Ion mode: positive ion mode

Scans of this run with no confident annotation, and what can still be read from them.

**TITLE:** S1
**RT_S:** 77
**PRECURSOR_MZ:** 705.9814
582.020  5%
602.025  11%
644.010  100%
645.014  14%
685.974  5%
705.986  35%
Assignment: No annotation.

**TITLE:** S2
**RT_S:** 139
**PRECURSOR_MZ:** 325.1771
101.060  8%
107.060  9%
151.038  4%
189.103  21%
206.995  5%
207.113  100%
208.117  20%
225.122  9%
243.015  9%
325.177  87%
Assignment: Small ions: 107.060 C6H7N2+, 101.060 C5H9O2+.

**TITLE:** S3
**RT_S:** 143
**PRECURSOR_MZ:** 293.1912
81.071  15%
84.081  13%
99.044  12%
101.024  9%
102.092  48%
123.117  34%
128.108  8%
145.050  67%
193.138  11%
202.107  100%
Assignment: Small ions: 123.117 C9H15+, 102.092 C5H12NO+, 84.081 C5H10N+.

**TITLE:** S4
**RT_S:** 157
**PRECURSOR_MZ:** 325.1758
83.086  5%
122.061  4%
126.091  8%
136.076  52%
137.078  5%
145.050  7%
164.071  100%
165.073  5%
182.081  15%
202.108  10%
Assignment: Ion formula probably C16H25N2O5+. This scan alone may not settle the call.
Annotated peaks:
202.108 C9H16NO4+ loss of C7H9NO
182.081 C9H12NO3+ loss of C7H13NO2
164.071 C9H10NO2+ loss of C7H15NO3
145.050 C6H9O4+ loss of C10H16N2O
136.076 C8H10NO+ loss of C8H15NO4
126.091 C7H12NO+ loss of C9H13NO4
83.086 C6H11+

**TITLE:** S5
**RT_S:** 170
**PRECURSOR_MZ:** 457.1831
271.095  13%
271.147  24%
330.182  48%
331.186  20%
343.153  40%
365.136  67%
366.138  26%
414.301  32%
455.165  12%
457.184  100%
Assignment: Ion formula probably C23H30NaO8+.
Annotated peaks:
457.184 C23H30NaO8+ (precursor)
365.136 C20H22NaO5+ loss of C3H8O3
343.153 C20H23O5+ loss of C3H7NaO3
330.182 C18H27NaO4+•
271.095 C14H16NaO4+ loss of C9H14O4

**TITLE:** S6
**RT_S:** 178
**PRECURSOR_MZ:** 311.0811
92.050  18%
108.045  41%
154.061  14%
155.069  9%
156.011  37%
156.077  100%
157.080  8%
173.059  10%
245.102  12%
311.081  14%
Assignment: Likely Sulfadimethoxine, COc1cc(NS(=O)(=O)c2ccc(N)cc2)nc(OC)n1 (C12H14N4O4S, [M+H]+).
Annotated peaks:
311.081 C12H15N4O4S+ (precursor)
156.077 C6H10N3O2+ (*Nc1cc(OC)nc(OC)n1)
156.011 C6H6NO2S+ (*S(=O)(=O)c1ccc(N)cc1)
154.061 C6H8N3O2+ (*Nc1cc(OC)nc(OC)n1)
108.045 C6H6NO+
92.050 C6H6N+ (*c1ccc(N)cc1)
Structure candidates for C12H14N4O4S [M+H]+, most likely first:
Sulfadimethoxine, COc1cc(NS(=O)(=O)c2ccc(N)cc2)nc(OC)n1, p=79%
sulphamoprine, COc1cc(OC)nc(NS(=O)(=O)c2ccc(N)cc2)n1, p=9%
Sulfadoxine, COc1ncnc(NS(=O)(=O)c2ccc(N)cc2)c1OC, p=5%
something else, p=7%

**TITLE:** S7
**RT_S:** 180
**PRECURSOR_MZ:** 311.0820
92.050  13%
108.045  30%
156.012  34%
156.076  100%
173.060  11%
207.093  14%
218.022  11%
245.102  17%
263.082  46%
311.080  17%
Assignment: Likely Sulfadimethoxine, COc1cc(NS(=O)(=O)c2ccc(N)cc2)nc(OC)n1 (C12H14N4O4S, [M+H]+).
Annotated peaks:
311.080 C12H15N4O4S+ (precursor)
218.022 C6H8N3O4S+ (*S(=O)(=O)Nc1cc(OC)nc(OC)n1)
156.076 C6H10N3O2+ (*Nc1cc(OC)nc(OC)n1)
156.012 C6H6NO2S+ (*S(=O)(=O)c1ccc(N)cc1)
108.045 C6H6NO+
92.050 C6H6N+ (*c1ccc(N)cc1)
Structure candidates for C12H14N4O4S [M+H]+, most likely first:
Sulfadimethoxine, COc1cc(NS(=O)(=O)c2ccc(N)cc2)nc(OC)n1, p=71%
sulphamoprine, COc1cc(OC)nc(NS(=O)(=O)c2ccc(N)cc2)n1, p=11%
Sulfadoxine, COc1ncnc(NS(=O)(=O)c2ccc(N)cc2)c1OC, p=9%
something else, p=9%

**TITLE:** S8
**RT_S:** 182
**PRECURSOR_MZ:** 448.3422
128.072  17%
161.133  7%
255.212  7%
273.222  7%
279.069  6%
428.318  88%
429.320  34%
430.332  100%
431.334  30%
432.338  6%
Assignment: Composition C27H46NO4+; not identified further.

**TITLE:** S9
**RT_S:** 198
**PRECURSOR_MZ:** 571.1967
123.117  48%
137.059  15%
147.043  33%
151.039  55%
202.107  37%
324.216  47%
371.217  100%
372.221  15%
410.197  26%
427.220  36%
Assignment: Small ions: 151.039 C8H7O3+, 123.117 C9H15+.

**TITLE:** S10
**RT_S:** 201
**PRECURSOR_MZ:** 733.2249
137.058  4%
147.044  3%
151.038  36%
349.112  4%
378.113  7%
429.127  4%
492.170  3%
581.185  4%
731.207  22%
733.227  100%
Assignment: Ion formula probably C40H38NaO12+. Another ion of the same compound would help confirm this.

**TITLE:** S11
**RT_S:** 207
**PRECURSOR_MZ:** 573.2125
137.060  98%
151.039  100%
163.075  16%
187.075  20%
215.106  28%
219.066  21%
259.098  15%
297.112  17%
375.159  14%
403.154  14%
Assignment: Ion formula probably C33H33O9+.
Annotated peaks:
403.154 C25H23O5+ loss of C8H10O4
375.159 C24H23O4+ loss of C9H10O5
297.112 C18H17O4+
219.066 C12H11O4+
215.106 C14H15O2+
187.075 C12H11O2+
163.075 C10H11O2+
151.039 C8H7O3+
137.060 C8H9O2+

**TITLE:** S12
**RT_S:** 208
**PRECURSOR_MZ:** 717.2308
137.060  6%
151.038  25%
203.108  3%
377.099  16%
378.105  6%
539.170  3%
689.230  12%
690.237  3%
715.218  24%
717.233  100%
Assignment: Composition C40H38NaO11+; not identified further. Another ion of the same compound would help confirm this.

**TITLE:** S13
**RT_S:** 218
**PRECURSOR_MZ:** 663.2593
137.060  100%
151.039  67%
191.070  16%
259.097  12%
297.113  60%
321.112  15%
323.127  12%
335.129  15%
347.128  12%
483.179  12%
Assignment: Ion formula probably C40H39O9+.
Annotated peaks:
347.128 C22H19O4+
335.129 C21H19O4+
323.127 C20H19O4+
321.112 C20H17O4+
297.113 C18H17O4+
259.097 C15H15O4+
191.070 C11H11O3+
151.039 C8H7O3+
137.060 C8H9O2+

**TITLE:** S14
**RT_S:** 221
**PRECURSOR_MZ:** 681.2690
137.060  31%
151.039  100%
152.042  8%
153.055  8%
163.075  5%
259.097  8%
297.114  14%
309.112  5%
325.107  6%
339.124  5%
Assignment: Tentatively Ramonanin B, (rel)-, C=C1C(c2ccc(O)c(OC)c2)OC(c2ccc(O)c(OC)c2)C12CCC1=C(C2)C(c2ccc(O)c(OC)c2)OC1c1ccc(O)c(OC)c1 (C40H40O10, [M+H]+).
Annotated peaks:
339.124 C20H19O5+
325.107 C19H17O5+
309.112 C19H17O4+
297.114 C18H17O4+
259.097 C15H15O4+
163.075 C10H11O2+
153.055 C8H9O3+
151.039 C8H7O3+
137.060 C8H9O2+
Structure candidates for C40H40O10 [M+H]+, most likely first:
Ramonanin B, (rel)-, C=C1C(c2ccc(O)c(OC)c2)OC(c2ccc(O)c(OC)c2)C12CCC1=C(C2)C(c2ccc(O)c(OC)c2)OC1c1ccc(O)c(OC)c1, p=68%
something else, p=32%

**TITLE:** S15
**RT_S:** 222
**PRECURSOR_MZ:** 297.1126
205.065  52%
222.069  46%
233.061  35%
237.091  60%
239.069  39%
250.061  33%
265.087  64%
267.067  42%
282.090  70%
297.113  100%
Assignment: Likely formula C18H16O4 ([M+H]+, ion C18H17O4+).

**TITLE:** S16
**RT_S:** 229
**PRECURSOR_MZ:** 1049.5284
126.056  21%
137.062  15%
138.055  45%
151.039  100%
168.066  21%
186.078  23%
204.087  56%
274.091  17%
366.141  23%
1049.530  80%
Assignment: Composition C52H82NaO20+; not identified further. Another ion of the same compound would help confirm this.

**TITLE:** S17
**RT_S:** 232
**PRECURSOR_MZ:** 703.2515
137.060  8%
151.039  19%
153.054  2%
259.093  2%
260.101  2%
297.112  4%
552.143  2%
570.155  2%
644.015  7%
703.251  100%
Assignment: Tentatively Ramonanin B, (rel)-, C=C1C(c2ccc(O)c(OC)c2)OC(c2ccc(O)c(OC)c2)C12CCC1=C(C2)C(c2ccc(O)c(OC)c2)OC1c1ccc(O)c(OC)c1 (C40H40O10, [M+Na]+).
Annotated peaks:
703.251 C40H40NaO10+ (precursor)
552.143 C32H24O9+•
297.112 C18H17O4+
151.039 C8H7O3+
137.060 C8H9O2+
Structure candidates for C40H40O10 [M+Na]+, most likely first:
Ramonanin B, (rel)-, C=C1C(c2ccc(O)c(OC)c2)OC(c2ccc(O)c(OC)c2)C12CCC1=C(C2)C(c2ccc(O)c(OC)c2)OC1c1ccc(O)c(OC)c1, p=53%
something else, p=47%

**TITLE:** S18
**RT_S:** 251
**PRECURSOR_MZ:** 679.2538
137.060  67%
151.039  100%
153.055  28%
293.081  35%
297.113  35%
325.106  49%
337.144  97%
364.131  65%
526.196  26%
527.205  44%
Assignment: Small ions: 153.055 C8H9O3+, 151.039 C8H7O3+, 137.060 C8H9O2+.

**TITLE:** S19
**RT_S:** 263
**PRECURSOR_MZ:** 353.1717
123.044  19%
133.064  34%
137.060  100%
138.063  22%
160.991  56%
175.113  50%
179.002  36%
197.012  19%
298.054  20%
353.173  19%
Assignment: Tentatively dihydroguaiaretic acid, COc1cc(CC(C)C(C)Cc2ccc(O)c(OC)c2)ccc1O or a related isomer (C20H26O4, [M+Na]+).

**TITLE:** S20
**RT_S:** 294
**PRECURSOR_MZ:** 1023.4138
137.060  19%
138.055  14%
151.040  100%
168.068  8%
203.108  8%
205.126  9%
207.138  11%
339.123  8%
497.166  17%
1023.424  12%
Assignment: Small ions: 138.055 C7H8NO2+.

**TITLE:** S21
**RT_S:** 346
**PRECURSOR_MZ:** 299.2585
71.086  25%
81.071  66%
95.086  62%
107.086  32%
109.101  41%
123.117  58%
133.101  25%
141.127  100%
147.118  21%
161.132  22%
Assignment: Tentatively 10-Oxooctadecanoic acid, CCCCCCCCC(=O)CCCCCCCCC(=O)O (C18H34O3, [M+H]+). Likely class: Fatty Acyls.
Annotated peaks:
161.132 C12H17+ loss of C6H18O3
147.118 C11H15+ loss of C7H20O3
141.127 C9H17O+ loss of C9H18O2
133.101 C10H13+ loss of C8H22O3
123.117 C9H15+ loss of C9H20O3
109.101 C8H13+ loss of C10H22O3
107.086 C8H11+ loss of C10H24O3
95.086 C7H11+
81.071 C6H9+
71.086 C5H11+
Structure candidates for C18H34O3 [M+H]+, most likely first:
10-Oxooctadecanoic acid, CCCCCCCCC(=O)CCCCCCCCC(=O)O, p=65%
something else, p=35%

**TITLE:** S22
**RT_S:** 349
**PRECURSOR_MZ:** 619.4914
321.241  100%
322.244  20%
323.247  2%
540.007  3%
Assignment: Ion formula probably C36H68NaO6+.
Annotated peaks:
321.241 C18H34NaO3+

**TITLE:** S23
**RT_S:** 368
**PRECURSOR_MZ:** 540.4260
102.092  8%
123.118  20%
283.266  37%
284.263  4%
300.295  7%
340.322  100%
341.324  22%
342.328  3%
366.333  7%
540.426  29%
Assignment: Likely formula C31H57NO6 ([M+H]+, ion C31H58NO6+). Likely class: Fatty Acyls.
Annotated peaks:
540.426 C31H58NO6+ (precursor)
340.322 C21H42NO2+
123.118 C9H15+
102.092 C5H12NO+
Structure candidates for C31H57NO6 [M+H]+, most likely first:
CCCCCCCCCCCCCCCC(=O)OCCN1C(C)(C)CC(OC(=O)CCC(=O)O)CC1(C)C (in silico), p=23%
something else, p=77%

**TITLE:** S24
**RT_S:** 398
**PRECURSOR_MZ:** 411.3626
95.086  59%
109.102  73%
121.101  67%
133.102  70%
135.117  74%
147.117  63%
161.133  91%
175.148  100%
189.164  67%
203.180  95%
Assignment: Likely formula C29H46O ([M+H]+, ion C29H47O+).
Annotated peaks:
203.180 C15H23+
189.164 C14H21+
175.148 C13H19+
161.133 C12H17+
147.117 C11H15+
135.117 C10H15+
133.102 C10H13+
121.101 C9H13+
109.102 C8H13+
95.086 C7H11+
Structure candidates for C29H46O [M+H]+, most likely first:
CC1(C)CCC2CCC3(C)C(=CCC4C5(C)CCC(=O)C(C)(C)C5CCC43C)C2C1, p=29%
CC1CCC2(C)CCC3(C)C(=CCC4C5(C)CCC(=O)C(C)C5CCC43C)C2C1C, p=3%
something else, p=68%

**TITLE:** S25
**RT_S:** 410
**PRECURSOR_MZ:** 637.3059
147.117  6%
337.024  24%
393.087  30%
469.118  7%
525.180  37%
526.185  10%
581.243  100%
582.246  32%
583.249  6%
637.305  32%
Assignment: Ion formula probably C33H51O8P2+.
Annotated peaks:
637.305 C33H51O8P2+ (precursor)
581.243 C29H43O8P2+ loss of C4H8
525.180 C25H35O8P2+ loss of C8H16
469.118 C21H27O8P2+ loss of C12H24
393.087 C15H23O8P2+
337.024 C11H15O8P2+
147.117 C11H15+
Structure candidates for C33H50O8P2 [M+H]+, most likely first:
CC(C)(C)c1ccc(OP2(=O)OCC3(CO2)COP(=O)(Oc2ccc(C(C)(C)C)cc2C(C)(C)C)OC3)c(C(C)(C)C)c1, p=47%
something else, p=53%

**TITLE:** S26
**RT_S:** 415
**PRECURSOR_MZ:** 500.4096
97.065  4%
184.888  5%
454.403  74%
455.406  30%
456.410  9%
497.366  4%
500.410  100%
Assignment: Losses from the precursor: CH2O2 to 454.403. Small ions: 97.065 C6H9O+.

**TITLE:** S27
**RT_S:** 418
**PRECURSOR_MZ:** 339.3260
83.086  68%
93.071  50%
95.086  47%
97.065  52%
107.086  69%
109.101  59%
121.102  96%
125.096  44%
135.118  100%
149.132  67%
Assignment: Likely formula C22H42O2 ([M+H]+, ion C22H43O2+).
Annotated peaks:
149.132 C11H17+ loss of C11H26O2
135.118 C10H15+
125.096 C8H13O+
121.102 C9H13+
109.101 C8H13+
107.086 C8H11+
97.065 C6H9O+
95.086 C7H11+
83.086 C6H11+

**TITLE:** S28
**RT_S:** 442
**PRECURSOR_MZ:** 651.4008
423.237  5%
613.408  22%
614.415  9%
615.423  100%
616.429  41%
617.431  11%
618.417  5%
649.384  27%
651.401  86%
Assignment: Likely formula C35H61ClO7 ([M+Na]+, ion C35H61ClNaO7+).

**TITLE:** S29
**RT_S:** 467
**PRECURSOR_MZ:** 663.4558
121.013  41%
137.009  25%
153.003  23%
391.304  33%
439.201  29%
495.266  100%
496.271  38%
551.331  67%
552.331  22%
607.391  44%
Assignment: Composition C42H64O4P+; not identified further.

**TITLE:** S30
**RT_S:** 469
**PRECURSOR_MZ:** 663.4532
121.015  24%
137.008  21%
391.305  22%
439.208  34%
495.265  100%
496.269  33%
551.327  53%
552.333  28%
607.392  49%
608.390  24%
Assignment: Ion formula probably C42H64O4P+. This scan alone may not settle the call.

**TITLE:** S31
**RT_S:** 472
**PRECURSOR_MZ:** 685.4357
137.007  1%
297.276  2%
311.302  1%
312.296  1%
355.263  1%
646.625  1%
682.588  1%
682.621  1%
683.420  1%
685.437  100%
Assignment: Ion formula probably C42H63NaO4P+. Another ion of the same compound would help confirm this.

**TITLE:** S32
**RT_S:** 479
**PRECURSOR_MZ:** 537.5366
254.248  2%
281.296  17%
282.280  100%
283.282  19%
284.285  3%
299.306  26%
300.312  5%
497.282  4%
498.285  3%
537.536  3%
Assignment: Tentatively N-[2-(hexadecanoylamino)ethyl]hexadecanamide, CCCCCCCCCCCCCCCC(=O)NCCNC(=O)CCCCCCCCCCCCCCC or a related isomer (C34H68N2O2, [M+H]+). Likely class: Fatty Acyls.
Annotated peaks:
537.536 C34H69N2O2+ (precursor)
299.306 C18H39N2O+
282.280 C18H36NO+
281.296 C18H37N2+
Structure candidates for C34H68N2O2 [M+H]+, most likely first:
N-[2-(hexadecanoylamino)ethyl]hexadecanamide, CCCCCCCCCCCCCCCC(=O)NCCNC(=O)CCCCCCCCCCCCCCC, p=68%
something else, p=32%

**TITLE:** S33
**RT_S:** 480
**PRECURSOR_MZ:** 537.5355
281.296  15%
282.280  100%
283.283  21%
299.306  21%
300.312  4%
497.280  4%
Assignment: Tentatively N-[2-(hexadecanoylamino)ethyl]hexadecanamide, CCCCCCCCCCCCCCCC(=O)NCCNC(=O)CCCCCCCCCCCCCCC or a related isomer (C34H68N2O2, [M+H]+).
Annotated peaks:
299.306 C18H39N2O+
282.280 C18H36NO+
281.296 C18H37N2+
Structure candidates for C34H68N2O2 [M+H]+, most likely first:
N-[2-(hexadecanoylamino)ethyl]hexadecanamide, CCCCCCCCCCCCCCCC(=O)NCCNC(=O)CCCCCCCCCCCCCCC, p=68%
something else, p=32%

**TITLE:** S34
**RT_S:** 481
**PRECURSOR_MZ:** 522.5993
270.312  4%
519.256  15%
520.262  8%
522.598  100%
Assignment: Ion formula probably C36H76N+. This scan alone may not settle the call.
